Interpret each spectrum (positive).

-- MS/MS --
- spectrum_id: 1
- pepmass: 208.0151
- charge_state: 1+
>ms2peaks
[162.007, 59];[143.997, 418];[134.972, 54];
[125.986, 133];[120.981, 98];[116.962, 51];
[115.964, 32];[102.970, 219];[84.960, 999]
Likely inorganic or metal-containing ion. Retention time: 0.2 min.

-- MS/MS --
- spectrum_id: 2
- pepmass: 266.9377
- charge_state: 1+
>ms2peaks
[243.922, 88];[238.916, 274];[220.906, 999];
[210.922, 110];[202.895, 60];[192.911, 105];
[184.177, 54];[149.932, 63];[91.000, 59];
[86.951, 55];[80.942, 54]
Likely inorganic or metal-containing ion. Retention time: 0.3 min.

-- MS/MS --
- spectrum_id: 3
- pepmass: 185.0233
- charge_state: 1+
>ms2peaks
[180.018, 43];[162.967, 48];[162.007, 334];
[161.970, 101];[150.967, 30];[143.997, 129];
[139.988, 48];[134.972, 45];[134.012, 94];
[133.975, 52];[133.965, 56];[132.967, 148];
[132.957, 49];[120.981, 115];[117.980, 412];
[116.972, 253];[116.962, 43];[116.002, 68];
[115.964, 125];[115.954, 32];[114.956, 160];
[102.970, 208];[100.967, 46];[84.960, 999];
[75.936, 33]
Likely inorganic or metal-containing ion. Retention time: 0.3 min.

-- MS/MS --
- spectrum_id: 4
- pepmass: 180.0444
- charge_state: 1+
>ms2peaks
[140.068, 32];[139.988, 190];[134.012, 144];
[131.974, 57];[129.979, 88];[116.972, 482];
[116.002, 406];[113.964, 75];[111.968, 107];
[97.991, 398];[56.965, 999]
Reads as calcium adduct ion (CaC6H10N3O+). Retention time: 0.3 min.

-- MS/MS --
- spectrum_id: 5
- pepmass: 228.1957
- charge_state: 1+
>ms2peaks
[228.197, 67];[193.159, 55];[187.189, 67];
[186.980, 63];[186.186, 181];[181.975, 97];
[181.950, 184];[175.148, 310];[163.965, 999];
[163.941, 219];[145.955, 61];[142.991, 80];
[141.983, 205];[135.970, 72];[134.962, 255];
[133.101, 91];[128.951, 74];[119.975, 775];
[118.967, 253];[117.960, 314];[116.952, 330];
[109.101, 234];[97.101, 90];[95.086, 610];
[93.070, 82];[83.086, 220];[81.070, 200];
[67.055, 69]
Neutral losses: C2H2O to 186.186. Best ion formula, uncertain: C13H26NO2+. The call may need more than this one scan. Some main peaks are unassigned, so the spectrum may be mixed. Retention time: 0.3 min.

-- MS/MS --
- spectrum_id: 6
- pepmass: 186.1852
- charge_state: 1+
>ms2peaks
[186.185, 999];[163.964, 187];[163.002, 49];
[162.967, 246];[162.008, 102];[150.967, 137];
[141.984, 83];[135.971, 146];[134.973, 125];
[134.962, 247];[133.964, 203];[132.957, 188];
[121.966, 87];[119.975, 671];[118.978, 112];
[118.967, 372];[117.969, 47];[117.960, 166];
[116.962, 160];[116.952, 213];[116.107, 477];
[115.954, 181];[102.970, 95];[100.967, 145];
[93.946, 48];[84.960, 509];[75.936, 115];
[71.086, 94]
Best ion formula, uncertain: C11H24NO+. The call may need more than this one scan. Some main peaks are unassigned, so the spectrum may be mixed. Retention time: 0.3 min.

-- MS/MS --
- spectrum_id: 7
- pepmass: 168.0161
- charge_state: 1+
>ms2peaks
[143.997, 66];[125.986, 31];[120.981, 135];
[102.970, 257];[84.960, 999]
Likely inorganic or metal-containing ion. Retention time: 0.4 min.

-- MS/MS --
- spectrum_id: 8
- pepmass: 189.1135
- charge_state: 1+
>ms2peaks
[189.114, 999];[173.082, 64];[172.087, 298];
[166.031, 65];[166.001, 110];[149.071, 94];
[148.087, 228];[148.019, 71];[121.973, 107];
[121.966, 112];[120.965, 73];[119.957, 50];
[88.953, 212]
Neutral losses: NH3 to 172.087. Composition C10H13N4+; not identified further. Retention time: 0.4 min.

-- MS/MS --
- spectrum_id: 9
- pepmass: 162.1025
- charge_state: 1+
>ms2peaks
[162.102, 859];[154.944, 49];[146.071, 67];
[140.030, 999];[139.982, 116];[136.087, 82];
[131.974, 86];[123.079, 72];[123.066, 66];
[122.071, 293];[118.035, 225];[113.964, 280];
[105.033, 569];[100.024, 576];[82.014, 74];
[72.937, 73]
Best ion formula, uncertain: C9H12N3+. The call may need more than this one scan. Some main peaks are unassigned, so the spectrum may be mixed. Retention time: 0.4 min.

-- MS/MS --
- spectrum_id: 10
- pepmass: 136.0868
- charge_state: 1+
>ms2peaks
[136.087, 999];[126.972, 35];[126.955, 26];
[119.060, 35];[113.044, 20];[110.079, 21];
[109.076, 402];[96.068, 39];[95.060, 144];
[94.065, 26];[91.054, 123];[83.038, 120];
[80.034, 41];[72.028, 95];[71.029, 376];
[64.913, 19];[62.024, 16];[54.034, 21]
Neutral losses: HCN to 109.076. Composition C7H10N3+; not identified further. Retention time: 0.4 min.

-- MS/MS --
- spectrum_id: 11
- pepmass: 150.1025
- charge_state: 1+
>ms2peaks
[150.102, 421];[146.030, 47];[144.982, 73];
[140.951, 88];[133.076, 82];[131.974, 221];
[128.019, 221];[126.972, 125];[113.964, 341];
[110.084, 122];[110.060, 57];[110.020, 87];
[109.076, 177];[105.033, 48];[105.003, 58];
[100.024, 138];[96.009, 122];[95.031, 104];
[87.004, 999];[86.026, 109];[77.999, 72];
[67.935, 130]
Best ion formula, uncertain: C8H12N3+. The call may need more than this one scan. Some main peaks are unassigned, so the spectrum may be mixed. Retention time: 0.4 min.

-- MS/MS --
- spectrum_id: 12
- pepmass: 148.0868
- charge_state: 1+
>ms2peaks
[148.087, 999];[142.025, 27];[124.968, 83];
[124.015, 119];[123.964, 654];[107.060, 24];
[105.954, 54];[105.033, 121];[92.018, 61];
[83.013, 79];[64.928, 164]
Best ion formula, uncertain: C8H10N3+. This ion alone may not settle the call. Retention time: 0.4 min.

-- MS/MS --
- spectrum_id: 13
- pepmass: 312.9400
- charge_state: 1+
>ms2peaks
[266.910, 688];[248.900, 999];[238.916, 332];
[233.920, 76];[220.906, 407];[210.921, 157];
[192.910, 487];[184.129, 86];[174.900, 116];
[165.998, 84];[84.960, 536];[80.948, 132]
Likely inorganic or metal-containing ion. Retention time: 0.4 min.

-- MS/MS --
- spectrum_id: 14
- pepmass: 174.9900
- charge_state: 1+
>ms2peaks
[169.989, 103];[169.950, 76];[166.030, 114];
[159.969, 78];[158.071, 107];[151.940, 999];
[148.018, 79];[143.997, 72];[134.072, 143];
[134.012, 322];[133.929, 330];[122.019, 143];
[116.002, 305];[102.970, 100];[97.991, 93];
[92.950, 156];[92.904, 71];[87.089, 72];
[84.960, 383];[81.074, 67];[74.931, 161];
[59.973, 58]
Not annotated. Retention time: 0.5 min.

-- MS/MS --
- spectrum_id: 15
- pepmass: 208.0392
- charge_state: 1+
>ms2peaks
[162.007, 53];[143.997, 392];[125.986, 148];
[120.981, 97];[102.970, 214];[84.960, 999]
Reads as calcium adduct ion (CaC7H10N3O2+). Retention time: 0.5 min.

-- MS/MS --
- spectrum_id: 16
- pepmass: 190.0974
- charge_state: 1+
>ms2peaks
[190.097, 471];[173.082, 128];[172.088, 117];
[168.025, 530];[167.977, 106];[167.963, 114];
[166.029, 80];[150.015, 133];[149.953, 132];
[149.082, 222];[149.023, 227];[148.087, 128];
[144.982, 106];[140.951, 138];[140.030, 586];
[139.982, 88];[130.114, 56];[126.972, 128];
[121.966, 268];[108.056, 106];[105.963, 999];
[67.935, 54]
Neutral losses: H2O to 172.088, C2H2O to 148.087. Best ion formula, uncertain: C10H12N3O+. This ion alone may not settle the call. Some main peaks are unassigned, so the spectrum may be mixed. Retention time: 0.6 min.

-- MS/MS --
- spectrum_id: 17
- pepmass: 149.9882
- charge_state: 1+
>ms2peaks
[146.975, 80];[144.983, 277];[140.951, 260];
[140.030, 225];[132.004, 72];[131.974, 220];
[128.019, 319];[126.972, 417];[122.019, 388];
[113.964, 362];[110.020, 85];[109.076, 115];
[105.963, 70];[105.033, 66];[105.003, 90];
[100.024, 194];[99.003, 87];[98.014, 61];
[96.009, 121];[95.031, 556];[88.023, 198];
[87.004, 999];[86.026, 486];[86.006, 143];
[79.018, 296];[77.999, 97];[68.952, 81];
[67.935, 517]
Unassigned. Retention time: 0.6 min.

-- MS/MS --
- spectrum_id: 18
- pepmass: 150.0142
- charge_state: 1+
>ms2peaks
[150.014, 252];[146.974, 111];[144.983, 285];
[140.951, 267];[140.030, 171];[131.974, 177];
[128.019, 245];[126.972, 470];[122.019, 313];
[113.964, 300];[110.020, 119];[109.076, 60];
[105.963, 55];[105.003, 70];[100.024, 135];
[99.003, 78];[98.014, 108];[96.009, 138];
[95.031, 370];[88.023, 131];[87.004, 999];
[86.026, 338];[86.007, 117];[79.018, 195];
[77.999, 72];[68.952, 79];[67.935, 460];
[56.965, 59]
Neutral losses: CO to 122.019. Retention time: 0.6 min.

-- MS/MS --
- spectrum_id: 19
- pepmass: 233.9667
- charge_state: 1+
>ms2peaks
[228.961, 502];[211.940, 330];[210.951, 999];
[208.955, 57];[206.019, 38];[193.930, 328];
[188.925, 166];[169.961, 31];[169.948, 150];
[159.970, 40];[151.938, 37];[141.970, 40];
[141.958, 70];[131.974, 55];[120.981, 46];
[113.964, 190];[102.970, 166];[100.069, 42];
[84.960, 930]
Likely inorganic or metal-containing ion. Retention time: 0.7 min.

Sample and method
Instrument: Q Exactive
Sample: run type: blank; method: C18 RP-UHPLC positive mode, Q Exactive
Data set: SEED Grants - - Urine
Keywords: GNPS, Urine, SEED Grants, Metabolomics
